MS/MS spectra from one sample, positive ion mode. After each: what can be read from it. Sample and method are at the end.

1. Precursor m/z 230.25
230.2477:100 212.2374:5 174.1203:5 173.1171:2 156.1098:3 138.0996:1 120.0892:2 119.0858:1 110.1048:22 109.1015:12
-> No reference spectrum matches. Formula: undetermined. Retention time: 266 s.

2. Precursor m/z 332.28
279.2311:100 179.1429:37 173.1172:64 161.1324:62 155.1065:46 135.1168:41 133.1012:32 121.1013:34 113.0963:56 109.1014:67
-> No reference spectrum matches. Formula: undetermined. Small ions: 173.1172 C9H17O3+, 113.0963 C7H13O+, 109.1014 C8H13+. Retention time: 265 s.

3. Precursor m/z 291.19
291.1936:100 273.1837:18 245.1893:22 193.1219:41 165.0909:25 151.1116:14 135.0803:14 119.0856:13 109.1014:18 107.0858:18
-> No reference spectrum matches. Formula: undetermined. Small ions: 119.0856 C9H11+, 109.1014 C8H13+, 107.0858 C8H11+. Retention time: 272 s.

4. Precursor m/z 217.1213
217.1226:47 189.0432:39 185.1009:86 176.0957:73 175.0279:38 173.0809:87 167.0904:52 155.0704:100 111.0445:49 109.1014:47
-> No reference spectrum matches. Formula: undetermined. Small ions: 111.0445 C6H7O2+, 109.1014 C8H13+. Retention time: 278 s.

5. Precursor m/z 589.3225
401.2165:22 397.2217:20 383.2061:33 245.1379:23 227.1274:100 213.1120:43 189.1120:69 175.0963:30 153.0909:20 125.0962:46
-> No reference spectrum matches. Formula: undetermined. Small ions: 125.0962 C8H13O+. Retention time: 279 s.

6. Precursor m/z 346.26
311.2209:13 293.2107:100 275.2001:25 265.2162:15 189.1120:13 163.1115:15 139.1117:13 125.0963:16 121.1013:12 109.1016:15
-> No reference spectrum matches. Formula: undetermined. Small ions: 139.1117 C9H15O+, 125.0963 C8H13O+, 109.1016 C8H13+. Retention time: 265 s.

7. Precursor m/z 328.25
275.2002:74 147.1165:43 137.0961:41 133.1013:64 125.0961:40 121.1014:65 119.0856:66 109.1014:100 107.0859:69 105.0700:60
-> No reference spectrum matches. Formula: undetermined. Small ions: 137.0961 C9H13O+, 125.0961 C8H13O+, 119.0856 C9H11+, 109.1014 C8H13+, 107.0859 C8H11+, 105.0700 C8H9+. Retention time: 272 s.

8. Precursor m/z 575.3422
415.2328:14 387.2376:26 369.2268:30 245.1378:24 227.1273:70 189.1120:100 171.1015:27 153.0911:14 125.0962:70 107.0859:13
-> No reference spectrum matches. Formula: undetermined. Small ions: 171.1015 C9H15O3+, 125.0962 C8H13O+, 107.0859 C8H11+. Retention time: 281 s.

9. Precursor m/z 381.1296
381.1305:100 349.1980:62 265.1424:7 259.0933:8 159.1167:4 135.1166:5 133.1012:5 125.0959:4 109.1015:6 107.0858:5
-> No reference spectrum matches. Formula: undetermined. Small ions: 159.1167 C12H15+, 135.1166 C10H15+, 133.1012 C10H13+, 125.0959 C8H13O+, 109.1015 C8H13+, 107.0858 C8H11+. Retention time: 280 s.

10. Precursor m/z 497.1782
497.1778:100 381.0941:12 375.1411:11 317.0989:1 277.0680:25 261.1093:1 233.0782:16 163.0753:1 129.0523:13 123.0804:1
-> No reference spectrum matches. Formula: undetermined. Retention time: 277 s.

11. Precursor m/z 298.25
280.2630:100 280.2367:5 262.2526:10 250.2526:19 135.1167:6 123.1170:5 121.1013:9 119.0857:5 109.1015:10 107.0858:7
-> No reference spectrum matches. Formula: undetermined. Small ions: 135.1167 C10H15+, 119.0857 C9H11+, 109.1015 C8H13+, 107.0858 C8H11+. Retention time: 280 s.

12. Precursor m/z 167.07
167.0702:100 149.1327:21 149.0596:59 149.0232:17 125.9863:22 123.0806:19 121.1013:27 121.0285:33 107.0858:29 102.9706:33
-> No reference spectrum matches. Formula: undetermined. Small ions: 123.0806 C8H11O+, 107.0858 C8H11+. Retention time: 278 s.

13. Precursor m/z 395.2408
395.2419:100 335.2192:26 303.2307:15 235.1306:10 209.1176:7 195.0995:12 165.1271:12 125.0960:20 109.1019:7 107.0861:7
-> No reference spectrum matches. Formula: undetermined. Small ions: 165.1271 C11H17O+, 125.0960 C8H13O+, 107.0861 C8H11+. Retention time: 264 s.

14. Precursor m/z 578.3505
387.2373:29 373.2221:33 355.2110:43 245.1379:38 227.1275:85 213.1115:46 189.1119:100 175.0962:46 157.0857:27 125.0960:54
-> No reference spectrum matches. Formula: undetermined. Small ions: 157.0857 C8H13O3+, 125.0960 C8H13O+. Retention time: 272 s.

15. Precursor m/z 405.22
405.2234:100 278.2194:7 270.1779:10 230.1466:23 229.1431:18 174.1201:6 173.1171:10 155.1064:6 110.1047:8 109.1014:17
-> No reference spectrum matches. Formula: undetermined. Small ions: 173.1171 C9H17O3+, 155.1064 C9H15O2+, 109.1014 C8H13+. Retention time: 270 s.

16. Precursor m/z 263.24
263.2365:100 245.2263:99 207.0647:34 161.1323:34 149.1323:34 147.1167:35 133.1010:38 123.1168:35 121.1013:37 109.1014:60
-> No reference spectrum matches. Formula: undetermined. Retention time: 274 s.

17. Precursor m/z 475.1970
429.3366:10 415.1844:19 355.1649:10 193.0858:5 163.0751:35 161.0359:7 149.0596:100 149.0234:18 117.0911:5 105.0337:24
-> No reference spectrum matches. Formula: undetermined. Retention time: 277 s.

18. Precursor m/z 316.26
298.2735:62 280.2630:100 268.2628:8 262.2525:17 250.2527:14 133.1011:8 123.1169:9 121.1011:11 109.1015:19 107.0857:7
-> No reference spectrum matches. Formula: undetermined. Small ions: 123.1169 C9H15+, 109.1015 C8H13+, 107.0857 C8H11+. Retention time: 272 s.

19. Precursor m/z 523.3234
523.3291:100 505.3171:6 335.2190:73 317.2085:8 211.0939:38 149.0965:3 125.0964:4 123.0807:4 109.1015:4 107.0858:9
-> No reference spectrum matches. Formula: undetermined. Small ions: 125.0964 C8H13O+, 109.1015 C8H13+, 107.0858 C8H11+. Retention time: 282 s.

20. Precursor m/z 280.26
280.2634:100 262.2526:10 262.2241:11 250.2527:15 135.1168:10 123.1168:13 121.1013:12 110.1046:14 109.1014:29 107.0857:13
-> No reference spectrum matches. Formula: undetermined. Retention time: 281 s.

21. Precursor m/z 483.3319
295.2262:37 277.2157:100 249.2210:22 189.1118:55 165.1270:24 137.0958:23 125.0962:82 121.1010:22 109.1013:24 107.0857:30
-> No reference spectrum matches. Formula: undetermined. Small ions: 137.0958 C9H13O+, 125.0962 C8H13O+, 109.1013 C8H13+, 107.0857 C8H11+. Retention time: 279 s.

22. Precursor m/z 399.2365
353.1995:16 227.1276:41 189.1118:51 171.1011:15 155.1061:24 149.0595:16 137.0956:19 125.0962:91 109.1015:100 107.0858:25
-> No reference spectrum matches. Formula: undetermined. Small ions: 125.0962 C8H13O+, 109.1015 C8H13+, 107.0858 C8H11+. Retention time: 270 s.

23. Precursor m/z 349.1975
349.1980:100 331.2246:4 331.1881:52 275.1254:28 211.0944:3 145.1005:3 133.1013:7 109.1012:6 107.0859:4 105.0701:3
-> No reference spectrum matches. Formula: undetermined. Small ions: 145.1005 C11H13+, 133.1013 C10H13+, 109.1012 C8H13+, 107.0859 C8H11+, 105.0701 C8H9+. Retention time: 278 s.

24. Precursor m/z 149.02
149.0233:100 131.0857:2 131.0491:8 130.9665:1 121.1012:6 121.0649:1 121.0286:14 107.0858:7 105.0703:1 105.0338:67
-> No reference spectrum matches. Formula: undetermined. Retention time: 269 s.

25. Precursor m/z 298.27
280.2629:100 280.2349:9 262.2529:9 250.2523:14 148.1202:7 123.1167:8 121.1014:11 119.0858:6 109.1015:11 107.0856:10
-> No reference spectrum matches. Formula: undetermined. Retention time: 277 s.

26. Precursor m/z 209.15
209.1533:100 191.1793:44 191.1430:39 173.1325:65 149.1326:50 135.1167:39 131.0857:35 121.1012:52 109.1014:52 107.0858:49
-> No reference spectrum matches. Formula: undetermined. Retention time: 274 s.

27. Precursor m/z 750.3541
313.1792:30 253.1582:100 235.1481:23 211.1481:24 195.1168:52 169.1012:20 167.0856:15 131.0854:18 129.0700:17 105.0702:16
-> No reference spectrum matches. Formula: undetermined. Small ions: 169.1012 C13H13+, 131.0854 C10H11+, 129.0700 C10H9+, 105.0702 C8H9+. Retention time: 271 s.

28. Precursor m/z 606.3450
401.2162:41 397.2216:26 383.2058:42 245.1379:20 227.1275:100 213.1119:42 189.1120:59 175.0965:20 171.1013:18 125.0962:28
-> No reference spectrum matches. Formula: undetermined. Small ions: 171.1013 C9H15O3+, 125.0962 C8H13O+. Retention time: 278 s.

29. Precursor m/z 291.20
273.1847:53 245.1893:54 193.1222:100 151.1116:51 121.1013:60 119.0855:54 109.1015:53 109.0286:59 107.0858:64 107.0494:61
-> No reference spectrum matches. Formula: undetermined. Retention time: 279 s.

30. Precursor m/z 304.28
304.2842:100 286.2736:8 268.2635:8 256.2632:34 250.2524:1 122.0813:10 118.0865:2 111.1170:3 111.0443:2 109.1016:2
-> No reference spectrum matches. Formula: undetermined. Retention time: 269 s.

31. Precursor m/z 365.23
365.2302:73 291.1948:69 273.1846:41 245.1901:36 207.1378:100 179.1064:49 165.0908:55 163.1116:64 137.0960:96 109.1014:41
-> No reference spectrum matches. Formula: undetermined. Small ions: 163.1116 C11H15O+, 137.0960 C9H13O+, 109.1014 C8H13+. Retention time: 266 s.

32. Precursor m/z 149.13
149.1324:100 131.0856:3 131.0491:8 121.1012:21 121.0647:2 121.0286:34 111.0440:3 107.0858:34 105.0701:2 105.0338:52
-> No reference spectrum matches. Formula: undetermined. Retention time: 281 s.

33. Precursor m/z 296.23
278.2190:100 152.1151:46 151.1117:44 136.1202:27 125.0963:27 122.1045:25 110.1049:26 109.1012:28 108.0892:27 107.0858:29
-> The ion is C18H31O3+. The selected precursor is its M+1 isotope peak. Retention time: 271 s.

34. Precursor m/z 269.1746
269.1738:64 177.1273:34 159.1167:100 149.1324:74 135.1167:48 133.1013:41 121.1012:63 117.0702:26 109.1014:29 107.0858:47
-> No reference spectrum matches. Formula: undetermined. Small ions: 149.1324 C11H17+, 135.1167 C10H15+, 133.1013 C10H13+, 109.1014 C8H13+, 107.0858 C8H11+. Retention time: 274 s.

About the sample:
Listed for the study as a whole: Homo sapiens, Felis catus
Instrument: qExactive
Extract: 70% methanol swab extract
Method: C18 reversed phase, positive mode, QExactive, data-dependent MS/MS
Study: Fermentation Festival Samples GNPS
MassIVE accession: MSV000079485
